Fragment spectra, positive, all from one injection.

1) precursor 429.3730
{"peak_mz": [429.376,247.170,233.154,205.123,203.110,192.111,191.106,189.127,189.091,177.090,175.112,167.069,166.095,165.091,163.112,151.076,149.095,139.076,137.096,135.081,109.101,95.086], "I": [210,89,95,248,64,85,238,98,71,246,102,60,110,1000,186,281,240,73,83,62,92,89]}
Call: Tentative composition C29H49O2+. (p = 0.58). Retention 630 s.
Ranked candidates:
  Cc1c(C)c2c(c(C)c1O)C=CC(C)(CCCC(C)CCCC(C)CCCC(C)C)O2 as [M+H]+, p=30%
  Tocopherylquinone, CC1=C(C)C(=O)C(CCC(C)(O)CCCC(C)CCCC(C)CCCC(C)C)=C(C)C1=O as [M+H-H2O]+, p=7%
  none of these, p=63%
Fragment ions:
  429.376 = C29H49O2+ (precursor)
  247.170 = C16H23O2+
  233.154 = C15H21O2+
  205.123 = C13H17O2+
  191.106 = C12H15O2+
  189.127 = C13H17O+
  189.091 = C12H13O2+
  177.090 = C11H13O2+
  175.112 = C12H15O+
  165.091 = C10H13O2+
  163.112 = C11H15O+
  151.076 = C9H11O2+
  149.095 = C10H13O+
  139.076 = C8H11O2+
  137.096 = C9H13O+
  135.081 = C9H11O+
  109.101 = C8H13+
  95.086 = C7H11+

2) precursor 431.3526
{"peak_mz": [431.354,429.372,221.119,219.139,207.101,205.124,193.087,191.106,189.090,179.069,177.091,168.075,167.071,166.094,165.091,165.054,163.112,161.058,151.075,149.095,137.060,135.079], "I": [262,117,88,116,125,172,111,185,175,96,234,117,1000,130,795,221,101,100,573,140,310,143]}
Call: Tentative composition C28H47O3+. (p = 0.72). Retention 633 s.
Ranked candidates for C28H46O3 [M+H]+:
  CC1=C(C)C2=C(CCC(C)(CCCC(C)CCCC(C)CCCC(C)C)O2)C(=O)C1=O, p=11%
  CC(=CCC1=C(O)C(C)=C(C)C(=O)C1=O)CCCC(C)CCCC(C)CCCC(C)C, p=6%
  Cc1c(O)cc2c(c1C)OC(C)(CCCC(C)CCCC(C)CCCC(C)C)CC2=O, p=5%
  Cc1c(O)cc2c(c1C=O)OC(C)(CCCC(C)CCCC(C)CCCC(C)C)CC2, p=3%
  none of these, p=75%
Fragment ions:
  431.354 = C28H47O3+ (precursor)
  221.119 = C13H17O3+
  219.139 = C14H19O2+
  207.101 = C12H15O3+
  191.106 = C12H15O2+
  177.091 = C11H13O2+
  167.071 = C9H11O3+
  165.091 = C10H13O2+
  165.054 = C9H9O3+
  163.112 = C11H15O+
  151.075 = C9H11O2+
  149.095 = C10H13O+
  137.060 = C8H9O2+

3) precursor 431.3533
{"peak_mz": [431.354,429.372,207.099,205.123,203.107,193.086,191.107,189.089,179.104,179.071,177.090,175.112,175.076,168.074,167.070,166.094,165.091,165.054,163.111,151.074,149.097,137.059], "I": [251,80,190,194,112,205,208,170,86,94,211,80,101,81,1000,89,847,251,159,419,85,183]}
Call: Likely formula C28H46O3 ([M+H]+, ion C28H47O3+). (p = 0.70). Retention 635 s.
Ranked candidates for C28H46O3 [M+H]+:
  CC1=C(C)C2=C(CCC(C)(CCCC(C)CCCC(C)CCCC(C)C)O2)C(=O)C1=O, p=11%
  CC(=CCC1=C(O)C(C)=C(C)C(=O)C1=O)CCCC(C)CCCC(C)CCCC(C)C, p=6%
  Cc1c(O)cc2c(c1C)OC(C)(CCCC(C)CCCC(C)CCCC(C)C)CC2=O, p=5%
  Cc1c(O)cc2c(c1C=O)OC(C)(CCCC(C)CCCC(C)CCCC(C)C)CC2, p=3%
  none of these, p=75%
Fragment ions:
  431.354 = C28H47O3+ (precursor)
  205.123 = C13H17O2+
  203.107 = C13H15O2+
  193.086 = C11H13O3+
  191.107 = C12H15O2+
  179.071 = C10H11O3+
  177.090 = C11H13O2+
  175.112 = C12H15O+
  175.076 = C11H11O2+
  167.070 = C9H11O3+
  165.091 = C10H13O2+
  165.054 = C9H9O3+
  163.111 = C11H15O+
  151.074 = C9H11O2+
  149.097 = C10H13O+
  137.059 = C8H9O2+

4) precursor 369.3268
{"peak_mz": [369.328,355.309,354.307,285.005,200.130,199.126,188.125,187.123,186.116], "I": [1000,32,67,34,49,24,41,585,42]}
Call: Tentative composition C25H41N2+. (p = 0.80). Retention 643 s.
Fragment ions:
  369.328 = C25H41N2+ (precursor)
  187.123 = C12H15N2+

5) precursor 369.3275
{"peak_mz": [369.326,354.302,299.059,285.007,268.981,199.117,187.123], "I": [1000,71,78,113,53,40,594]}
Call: Tentative composition C25H41N2+. A better scan would help confirm this. (p = 0.79). Retention 644 s.
Fragment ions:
  369.326 = C25H41N2+ (precursor)
  354.302 = C24H38N2+•
  187.123 = C12H15N2+

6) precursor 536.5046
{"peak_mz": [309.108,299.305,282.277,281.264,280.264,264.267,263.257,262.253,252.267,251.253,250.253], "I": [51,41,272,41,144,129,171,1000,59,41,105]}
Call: A weak lead: Cer 34:2;O2, C34H65NO3, [M+H]+. (p = 0.53). Retention 649 s.
Fragment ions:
  280.264 = C18H34NO+
  264.267 = C18H34N+
  262.253 = C18H32N+
  252.267 = C17H34N+
  250.253 = C17H32N+

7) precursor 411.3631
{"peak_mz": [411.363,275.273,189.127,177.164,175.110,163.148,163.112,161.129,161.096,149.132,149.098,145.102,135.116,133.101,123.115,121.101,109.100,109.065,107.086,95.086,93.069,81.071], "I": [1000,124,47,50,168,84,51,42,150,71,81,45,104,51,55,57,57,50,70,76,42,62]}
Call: Composition C29H47O+; not identified further. Likely class: Steroids and steroid derivatives. (p = 1.00). Retention 662 s.
Ranked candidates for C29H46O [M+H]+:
  Stigmasta-4,6-dien-3-one, CCC(CCC(C)C1CCC2C3C=CC4=CC(=O)CCC4(C)C3CCC12C)C(C)C, p=36%
  Stigmasta-3,5-dien-7-one, CCC(CCC(C)C1CCC2C3C(=O)C=C4C=CCCC4(C)C3CCC12C)C(C)C, p=6%
  none of these, p=58%
Fragment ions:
  411.363 = C29H47O+ (precursor)
  275.273 = C20H35+
  189.127 = C13H17O+
  177.164 = C13H21+
  163.148 = C12H19+
  163.112 = C11H15O+
  161.096 = C11H13O+
  149.132 = C11H17+
  145.102 = C11H13+
  133.101 = C10H13+
  121.101 = C9H13+
  109.100 = C8H13+
  109.065 = C7H9O+
  107.086 = C8H11+
  95.086 = C7H11+
  93.069 = C7H9+

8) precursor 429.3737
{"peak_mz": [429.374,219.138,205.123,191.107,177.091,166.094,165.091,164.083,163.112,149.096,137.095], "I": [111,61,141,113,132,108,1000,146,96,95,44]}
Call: Likely formula C29H48O2 ([M+H]+, ion C29H49O2+). Likely class: Prenol lipids. (p = 0.74). Retention 662 s.
Ranked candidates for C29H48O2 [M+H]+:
  C=C(C)CCCC(C)CCCC(C)CCCC1(C)CCc2c(C)c(O)c(C)c(C)c2O1, p=30%
  C=C(C)C(CCC(C)CCCC(C)C)CCC1(C)CCc2c(C)c(O)c(C)c(C)c2O1, p=3%
  none of these, p=67%
Fragment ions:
  429.374 = C29H49O2+ (precursor)
  219.138 = C14H19O2+
  205.123 = C13H17O2+
  191.107 = C12H15O2+
  177.091 = C11H13O2+
  165.091 = C10H13O2+
  164.083 = C10H12O2+•
  163.112 = C11H15O+
  149.096 = C10H13O+
  137.095 = C9H13O+

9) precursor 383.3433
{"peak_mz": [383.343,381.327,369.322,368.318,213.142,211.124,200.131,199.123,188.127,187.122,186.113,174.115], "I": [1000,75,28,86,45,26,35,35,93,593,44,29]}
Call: Tentative composition C26H43N2+. (p = 0.84). Retention 663 s.
Fragment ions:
  383.343 = C26H43N2+ (precursor)
  368.318 = C25H40N2+•
  199.123 = C13H15N2+
  187.122 = C12H15N2+

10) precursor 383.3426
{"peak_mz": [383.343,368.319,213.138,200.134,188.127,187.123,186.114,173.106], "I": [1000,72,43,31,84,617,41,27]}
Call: Tentative composition C26H43N2+. (p = 0.82). Retention 665 s.
Fragment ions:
  383.343 = C26H43N2+ (precursor)
  368.319 = C25H40N2+•
  213.138 = C14H17N2+
  187.123 = C12H15N2+

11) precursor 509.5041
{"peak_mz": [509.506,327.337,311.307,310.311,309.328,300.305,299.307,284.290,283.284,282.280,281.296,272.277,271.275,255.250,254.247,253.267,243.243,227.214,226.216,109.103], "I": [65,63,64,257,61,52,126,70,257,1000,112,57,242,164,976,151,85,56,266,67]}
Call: Tentatively N-[2-(tetradecanoylamino)ethyl]hexadecanamide, CCCCCCCCCCCCCCCC(=O)NCCNC(=O)CCCCCCCCCCCCC or a related isomer (C32H64N2O2, [M+H]+). Likely class: Fatty Acyls. (p = 0.50). Retention 665 s.
Ranked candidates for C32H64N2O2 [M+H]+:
  N-[2-(tetradecanoylamino)ethyl]hexadecanamide, CCCCCCCCCCCCCCCC(=O)NCCNC(=O)CCCCCCCCCCCCC, p=50%
  none of these, p=50%
Fragment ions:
  509.506 = C32H65N2O2+ (precursor)
  327.337 = C20H43N2O+
  311.307 = C19H39N2O+
  310.311 = C20H40NO+
  309.328 = C20H41N2+
  299.307 = C18H39N2O+
  282.280 = C18H36NO+
  281.296 = C18H37N2+
  271.275 = C16H35N2O+
  254.247 = C16H32NO+
  243.243 = C14H31N2O+
  226.216 = C14H28NO+

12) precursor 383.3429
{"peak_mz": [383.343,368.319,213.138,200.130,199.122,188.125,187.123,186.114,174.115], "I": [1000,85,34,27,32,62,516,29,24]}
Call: Tentative composition C26H43N2+. (p = 0.82). Retention 668 s.
Fragment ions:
  383.343 = C26H43N2+ (precursor)
  368.319 = C25H40N2+•
  213.138 = C14H17N2+
  199.122 = C13H15N2+
  187.123 = C12H15N2+

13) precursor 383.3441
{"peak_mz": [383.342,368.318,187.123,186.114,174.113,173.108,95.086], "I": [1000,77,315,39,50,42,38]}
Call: Tentative composition C26H43N2+. (p = 0.73). Retention 673 s.
Fragment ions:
  383.342 = C26H43N2+ (precursor)
  368.318 = C25H40N2+•
  187.123 = C12H15N2+
  186.114 = C12H14N2+•
  173.108 = C11H13N2+
  95.086 = C7H11+

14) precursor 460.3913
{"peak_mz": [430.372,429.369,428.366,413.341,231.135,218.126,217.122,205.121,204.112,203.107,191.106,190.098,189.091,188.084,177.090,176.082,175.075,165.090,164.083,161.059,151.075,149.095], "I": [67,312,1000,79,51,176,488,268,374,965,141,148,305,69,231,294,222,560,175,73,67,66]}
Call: Neutral losses: CH4O to 428.366. Formula candidates: C28H50N3O2+ 0.30. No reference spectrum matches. Retention 675 s.

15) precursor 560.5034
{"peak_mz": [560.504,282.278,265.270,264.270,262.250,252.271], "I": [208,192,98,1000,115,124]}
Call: Probably Cer 34:1;O2, C34H67NO3, as [M+Na]+. Another ion of the same compound would help confirm this. (p = 0.73). Retention 680 s.
Fragment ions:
  560.504 = C34H67NNaO3+ (precursor)
  282.278 = C18H36NO+
  264.270 = C18H34N+
  262.250 = C16H33NNa+

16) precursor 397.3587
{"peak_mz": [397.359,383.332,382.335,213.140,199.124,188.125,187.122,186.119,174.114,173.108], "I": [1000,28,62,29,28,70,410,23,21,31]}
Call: Formula candidates: C27H45N2+ 0.77. If right, neutral C27H44N2, [M+H]+. Assuming C27H45N2+: assigned ions: 213.140 C14H17N2+, 199.124 C13H15N2+, 187.122 C12H15N2+, 173.108 C11H13N2+. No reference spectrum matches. Retention 684 s.

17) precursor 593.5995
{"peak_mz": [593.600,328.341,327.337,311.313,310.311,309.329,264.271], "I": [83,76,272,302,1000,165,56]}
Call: [M+H]+ of C38H76N2O2; probably CCCCCCCCCCCCCCCCCC(=O)NCCNC(=O)CCCCCCCCCCCCCCCCC or a near isomer. Likely class: Fatty Acyls. (p = 0.75). Retention 687 s.
Ranked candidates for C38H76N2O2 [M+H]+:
  CCCCCCCCCCCCCCCCCC(=O)NCCNC(=O)CCCCCCCCCCCCCCCCC, p=75%
  none of these, p=25%
Fragment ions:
  593.600 = C38H77N2O2+ (precursor)
  327.337 = C20H43N2O+
  310.311 = C20H40NO+

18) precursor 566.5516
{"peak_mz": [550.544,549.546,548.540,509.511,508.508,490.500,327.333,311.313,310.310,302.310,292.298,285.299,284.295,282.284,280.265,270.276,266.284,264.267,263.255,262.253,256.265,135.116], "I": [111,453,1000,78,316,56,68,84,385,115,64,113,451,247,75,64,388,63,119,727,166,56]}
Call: A weak lead: Cer 36:1;O2, C36H71NO3, [M+H]+. (p = 0.53). Retention 695 s.
Fragment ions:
  548.540 = C36H70NO2+
  508.508 = C33H66NO2+
  490.500 = C33H64NO+
  310.310 = C20H40NO+
  292.298 = C20H38N+
  284.295 = C18H38NO+
  280.265 = C18H34NO+
  266.284 = C18H36N+
  262.253 = C18H32N+
  256.265 = C16H34NO+

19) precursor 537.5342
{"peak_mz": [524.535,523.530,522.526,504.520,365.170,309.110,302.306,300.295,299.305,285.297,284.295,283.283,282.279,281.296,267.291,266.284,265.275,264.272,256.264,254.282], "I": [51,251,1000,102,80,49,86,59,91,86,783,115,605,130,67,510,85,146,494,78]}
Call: Tentative composition C34H69N2O2+. (p = 0.58). Retention 695 s.
Fragment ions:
  302.306 = C18H40NO2+
  299.305 = C18H39N2O+
  284.295 = C18H38NO+
  282.279 = C18H36NO+
  281.296 = C18H37N2+
  266.284 = C18H36N+
  256.264 = C16H34NO+

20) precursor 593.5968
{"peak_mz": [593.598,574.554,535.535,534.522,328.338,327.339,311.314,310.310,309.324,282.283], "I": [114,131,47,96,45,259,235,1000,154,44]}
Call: [M+H]+ of C38H76N2O2; probably CCCCCCCCCCCCCCCCCC(=O)NCCNC(=O)CCCCCCCCCCCCCCCCC or a near isomer. Likely class: Fatty Acyls. (p = 0.74). Retention 698 s.
Ranked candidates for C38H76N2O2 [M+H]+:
  CCCCCCCCCCCCCCCCCC(=O)NCCNC(=O)CCCCCCCCCCCCCCCCC, p=74%
  none of these, p=26%
Fragment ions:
  593.598 = C38H77N2O2+ (precursor)
  534.522 = C35H68NO2+
  327.339 = C20H43N2O+
  310.310 = C20H40NO+
  309.324 = C20H41N2+

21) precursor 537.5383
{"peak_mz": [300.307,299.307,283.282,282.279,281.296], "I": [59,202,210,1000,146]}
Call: Tentatively N-[2-(hexadecanoylamino)ethyl]hexadecanamide, CCCCCCCCCCCCCCCC(=O)NCCNC(=O)CCCCCCCCCCCCCCC or a related isomer (C34H68N2O2, [M+H]+). Likely class: Fatty Acyls. (p = 0.68). Retention 706 s.
Ranked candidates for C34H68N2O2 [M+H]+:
  N-[2-(hexadecanoylamino)ethyl]hexadecanamide, CCCCCCCCCCCCCCCC(=O)NCCNC(=O)CCCCCCCCCCCCCCC, p=68%
  none of these, p=32%
Fragment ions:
  299.307 = C18H39N2O+
  282.279 = C18H36NO+
  281.296 = C18H37N2+

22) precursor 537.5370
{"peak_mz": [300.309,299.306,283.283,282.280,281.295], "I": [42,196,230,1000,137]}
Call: Tentatively N-[2-(hexadecanoylamino)ethyl]hexadecanamide, CCCCCCCCCCCCCCCC(=O)NCCNC(=O)CCCCCCCCCCCCCCC or a related isomer (C34H68N2O2, [M+H]+). Likely class: Fatty Acyls. (p = 0.68). Retention 707 s.
Ranked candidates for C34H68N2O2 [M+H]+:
  N-[2-(hexadecanoylamino)ethyl]hexadecanamide, CCCCCCCCCCCCCCCC(=O)NCCNC(=O)CCCCCCCCCCCCCCC, p=68%
  none of these, p=32%
Fragment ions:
  299.306 = C18H39N2O+
  282.280 = C18H36NO+
  281.295 = C18H37N2+

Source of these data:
Source: Homo sapiens
Instrument: maXis
Study design: Untargeted LC-MS/MS metabolomics of human fecal samples extracted with methanol.
Preparation in this study: Standard methanol extraction of feces; C18 reversed-phase UHPLC; Bruker maXis Impact Q-TOF, positive mode LC-MS/MS.
Run details: material: feces; method: C18 RP-UHPLC, positive mode, maXis Impact; extract: methanol
Dataset: DDW fecal samples
